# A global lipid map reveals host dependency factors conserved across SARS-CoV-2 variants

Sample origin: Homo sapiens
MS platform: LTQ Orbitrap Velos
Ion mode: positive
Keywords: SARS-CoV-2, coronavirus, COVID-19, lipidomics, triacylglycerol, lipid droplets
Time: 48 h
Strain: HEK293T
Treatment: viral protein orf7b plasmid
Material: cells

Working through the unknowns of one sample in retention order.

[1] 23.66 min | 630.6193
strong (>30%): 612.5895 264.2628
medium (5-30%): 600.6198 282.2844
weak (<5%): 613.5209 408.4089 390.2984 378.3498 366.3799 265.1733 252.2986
Tentative composition C42H80NO2+.

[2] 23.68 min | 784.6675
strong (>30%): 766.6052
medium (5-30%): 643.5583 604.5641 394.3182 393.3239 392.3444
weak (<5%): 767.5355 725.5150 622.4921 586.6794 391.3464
Tentative composition C46H90NO8+. A better scan would help confirm this. Some main peaks are unassigned, so the spectrum may be mixed.

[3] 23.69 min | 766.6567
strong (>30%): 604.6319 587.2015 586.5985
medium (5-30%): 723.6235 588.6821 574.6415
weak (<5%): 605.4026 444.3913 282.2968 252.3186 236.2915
Ion formula C46H88NO7+; adduct and structure open. A better scan would help confirm this.

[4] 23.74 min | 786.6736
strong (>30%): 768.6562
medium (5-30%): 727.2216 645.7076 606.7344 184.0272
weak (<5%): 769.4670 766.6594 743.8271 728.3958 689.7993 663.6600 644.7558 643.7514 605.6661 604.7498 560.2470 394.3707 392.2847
Tentative composition C46H90NO8+. The selected precursor is its M+2 isotope peak.

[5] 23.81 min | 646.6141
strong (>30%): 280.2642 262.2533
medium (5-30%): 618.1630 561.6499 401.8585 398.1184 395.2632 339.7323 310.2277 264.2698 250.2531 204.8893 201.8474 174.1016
Likely formula C42H79NO3 ([M+H]+, ion C42H80NO3+). A better scan would help confirm this. Confidence 0.88.

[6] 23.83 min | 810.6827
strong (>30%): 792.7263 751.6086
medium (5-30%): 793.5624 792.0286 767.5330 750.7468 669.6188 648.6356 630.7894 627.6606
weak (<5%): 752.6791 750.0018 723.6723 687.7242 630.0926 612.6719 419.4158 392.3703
Precursor loses C3H9N to 751.6086. Tentative composition C48H92NO8+. Some main peaks are unassigned, so the spectrum may be mixed.

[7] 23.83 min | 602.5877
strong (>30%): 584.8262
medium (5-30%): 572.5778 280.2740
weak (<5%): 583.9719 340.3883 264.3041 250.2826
Precursor loses CH2O to 572.5778. Ion formula C40H76NO2+; adduct and structure open. A better scan would help confirm this. Some main peaks are unassigned, so the spectrum may be mixed.

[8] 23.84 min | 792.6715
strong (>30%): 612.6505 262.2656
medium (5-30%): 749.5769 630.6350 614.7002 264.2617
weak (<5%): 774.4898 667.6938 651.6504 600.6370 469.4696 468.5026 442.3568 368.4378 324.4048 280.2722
Tentative composition C48H90NO7+.

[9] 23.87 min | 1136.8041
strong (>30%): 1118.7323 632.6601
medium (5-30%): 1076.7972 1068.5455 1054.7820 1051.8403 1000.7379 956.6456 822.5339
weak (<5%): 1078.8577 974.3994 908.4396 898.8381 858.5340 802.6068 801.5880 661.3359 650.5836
Tentative composition C60H114NO18+. A better scan would help confirm this.

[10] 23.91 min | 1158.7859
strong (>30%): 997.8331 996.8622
Tentative composition C60H113NNaO18+. This ion alone may not settle the call.

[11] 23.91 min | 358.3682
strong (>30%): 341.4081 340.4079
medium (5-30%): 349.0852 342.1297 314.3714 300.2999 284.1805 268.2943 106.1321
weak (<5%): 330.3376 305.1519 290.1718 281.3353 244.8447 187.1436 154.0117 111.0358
Tentative composition C22H48NO2+. Some main peaks are unassigned, so the spectrum may be mixed.

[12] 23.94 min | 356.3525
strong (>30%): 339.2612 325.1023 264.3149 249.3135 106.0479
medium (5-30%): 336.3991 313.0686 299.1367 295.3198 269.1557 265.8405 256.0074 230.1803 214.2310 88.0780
Tentative composition C22H46NO2+. Some main peaks are unassigned, so the spectrum may be mixed.

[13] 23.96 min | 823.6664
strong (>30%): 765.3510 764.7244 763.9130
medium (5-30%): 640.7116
Ion formula C46H93N2NaO6P+; adduct and structure open. A better scan would help confirm this. Some main peaks are unassigned, so the spectrum may be mixed.

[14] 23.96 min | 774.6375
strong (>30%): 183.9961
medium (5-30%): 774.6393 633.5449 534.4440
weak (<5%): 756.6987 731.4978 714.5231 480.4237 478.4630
Tentative composition C44H89NO7P+. A better scan would help confirm this.

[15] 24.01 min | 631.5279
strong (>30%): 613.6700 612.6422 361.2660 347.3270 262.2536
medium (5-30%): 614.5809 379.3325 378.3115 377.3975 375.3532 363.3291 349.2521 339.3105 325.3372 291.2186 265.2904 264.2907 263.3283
Tentative composition C38H72NaO5+. This ion alone may not settle the call.

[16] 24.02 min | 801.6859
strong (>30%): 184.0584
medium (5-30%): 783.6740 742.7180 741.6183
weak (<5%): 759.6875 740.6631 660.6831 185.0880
Precursor loses H2O to 783.6740. Tentative composition C46H94N2O6P+. A better scan would help confirm this. Some main peaks are unassigned, so the spectrum may be mixed.

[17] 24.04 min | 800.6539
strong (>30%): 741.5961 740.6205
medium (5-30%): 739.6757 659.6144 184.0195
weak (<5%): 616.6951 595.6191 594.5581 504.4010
Tentative composition C46H91NO7P+. A better scan would help confirm this. Some main peaks are unassigned, so the spectrum may be mixed.

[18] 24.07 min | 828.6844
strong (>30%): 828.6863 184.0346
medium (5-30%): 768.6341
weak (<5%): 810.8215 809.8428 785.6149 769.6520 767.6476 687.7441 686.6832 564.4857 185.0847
Tentative composition C48H95NO7P+. A better scan would help confirm this. Some main peaks are unassigned, so the spectrum may be mixed.

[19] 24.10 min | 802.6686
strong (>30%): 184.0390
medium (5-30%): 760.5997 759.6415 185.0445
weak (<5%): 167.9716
Tentative composition C46H93NO7P+. A better scan would help confirm this.

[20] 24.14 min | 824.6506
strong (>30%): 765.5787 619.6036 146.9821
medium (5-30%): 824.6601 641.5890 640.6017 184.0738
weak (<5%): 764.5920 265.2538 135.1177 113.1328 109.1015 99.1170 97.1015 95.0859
Precursor loses C3H9N to 765.5787. Tentative composition C46H92NNaO7P+. Class: Glycerophospholipids. Confidence 0.64.

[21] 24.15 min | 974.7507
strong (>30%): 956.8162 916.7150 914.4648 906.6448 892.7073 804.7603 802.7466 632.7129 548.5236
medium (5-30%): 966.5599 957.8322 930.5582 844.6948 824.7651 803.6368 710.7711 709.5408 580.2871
Tentative composition C54H104NO13+. A better scan would help confirm this.

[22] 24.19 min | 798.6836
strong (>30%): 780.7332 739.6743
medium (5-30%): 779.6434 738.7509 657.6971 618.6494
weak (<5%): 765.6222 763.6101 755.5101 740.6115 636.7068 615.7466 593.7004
Tentative composition C47H92NO8+. A better scan would help confirm this.

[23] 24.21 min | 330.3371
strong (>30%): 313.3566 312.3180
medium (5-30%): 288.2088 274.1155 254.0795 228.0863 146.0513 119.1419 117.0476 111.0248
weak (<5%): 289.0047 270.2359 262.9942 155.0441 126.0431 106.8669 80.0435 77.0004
Tentative composition C20H44NO2+. Some main peaks are unassigned, so the spectrum may be mixed.

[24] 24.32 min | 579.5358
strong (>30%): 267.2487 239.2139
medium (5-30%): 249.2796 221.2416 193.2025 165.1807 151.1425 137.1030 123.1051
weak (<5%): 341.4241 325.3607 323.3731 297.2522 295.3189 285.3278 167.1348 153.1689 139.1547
Ion formula C37H71O4+; adduct and structure open. A better scan would help confirm this. Some main peaks are unassigned, so the spectrum may be mixed.

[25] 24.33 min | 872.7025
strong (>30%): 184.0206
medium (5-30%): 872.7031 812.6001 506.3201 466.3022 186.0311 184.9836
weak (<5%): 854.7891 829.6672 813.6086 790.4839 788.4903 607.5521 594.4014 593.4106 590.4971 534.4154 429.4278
Tentative composition C50H97NO8P+. The selected precursor is its M+2 isotope peak.
